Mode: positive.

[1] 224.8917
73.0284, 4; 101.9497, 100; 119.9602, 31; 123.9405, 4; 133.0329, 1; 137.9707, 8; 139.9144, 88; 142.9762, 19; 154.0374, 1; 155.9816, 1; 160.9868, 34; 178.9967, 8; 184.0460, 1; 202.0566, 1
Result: Likely inorganic or metal-containing ion. Estimated probability 0.80. Retention 0.9 min.

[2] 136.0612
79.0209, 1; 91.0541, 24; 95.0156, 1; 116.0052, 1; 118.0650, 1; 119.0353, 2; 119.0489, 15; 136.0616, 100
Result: Ion formula C5H6N5+; adduct and structure open. Retention 1.3 min.

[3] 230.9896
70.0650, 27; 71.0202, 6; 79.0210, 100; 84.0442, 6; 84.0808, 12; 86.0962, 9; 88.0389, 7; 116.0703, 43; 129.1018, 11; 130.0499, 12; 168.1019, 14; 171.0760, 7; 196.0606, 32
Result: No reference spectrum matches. No formula scored well. Retention 1.3 min.

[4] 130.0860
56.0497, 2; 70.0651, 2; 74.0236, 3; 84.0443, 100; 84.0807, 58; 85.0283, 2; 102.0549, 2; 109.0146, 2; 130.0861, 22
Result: Tentatively Pipecolic acid, O=C(O)C1CCCCN1 (C6H11NO2, [M+H]+). Estimated probability 0.69. Retention 1.2 min.
Peak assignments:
84.0443 C4H6NO+
84.0807 C5H10N+
130.0861 precursor
Possible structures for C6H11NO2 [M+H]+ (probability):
Pipecolic acid, O=C(O)C1CCCCN1: 0.69
other: 0.31

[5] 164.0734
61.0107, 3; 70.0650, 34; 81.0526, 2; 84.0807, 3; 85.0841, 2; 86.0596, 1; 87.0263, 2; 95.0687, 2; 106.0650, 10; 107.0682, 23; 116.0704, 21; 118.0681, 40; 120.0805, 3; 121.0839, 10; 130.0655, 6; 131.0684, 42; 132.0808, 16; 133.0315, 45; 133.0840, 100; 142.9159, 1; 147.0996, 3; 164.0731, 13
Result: Ion formula C6H14NO2S+; adduct and structure open. Retention 1.2 min.

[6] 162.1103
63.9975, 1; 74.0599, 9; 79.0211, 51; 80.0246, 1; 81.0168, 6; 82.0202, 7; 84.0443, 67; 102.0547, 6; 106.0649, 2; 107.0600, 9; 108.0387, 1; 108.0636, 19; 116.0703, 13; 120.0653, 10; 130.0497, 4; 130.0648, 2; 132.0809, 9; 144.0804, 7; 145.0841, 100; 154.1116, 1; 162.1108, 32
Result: Ion formula C10H13N2+; adduct and structure open. The selected precursor is its M+1 isotope peak. Retention 1.2 min.

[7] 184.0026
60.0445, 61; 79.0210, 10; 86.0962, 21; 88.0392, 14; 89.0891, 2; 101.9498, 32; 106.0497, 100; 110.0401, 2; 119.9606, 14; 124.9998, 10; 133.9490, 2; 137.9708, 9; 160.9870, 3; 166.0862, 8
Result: Likely inorganic or metal-containing ion. A better scan would help confirm this. Estimated probability 0.78. Retention 0.9 min.

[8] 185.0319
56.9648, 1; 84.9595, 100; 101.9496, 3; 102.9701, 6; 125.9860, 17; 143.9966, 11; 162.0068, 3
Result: Ion formula C5H10KN2O3+; adduct and structure open. This ion alone may not settle the call. Much of the strong signal is not assigned to this ion. Retention 0.9 min.

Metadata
Sample origin: Nicotiana benthamiana
Mass spectrometer: Q Exactive
Preparation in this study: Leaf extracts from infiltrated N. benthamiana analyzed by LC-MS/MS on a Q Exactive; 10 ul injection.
Material: leaf
Treatment: cinnamic acid-d6 injection
Genotype: expressing PmSPS1, PmSPS2 and PmOMT4
Title: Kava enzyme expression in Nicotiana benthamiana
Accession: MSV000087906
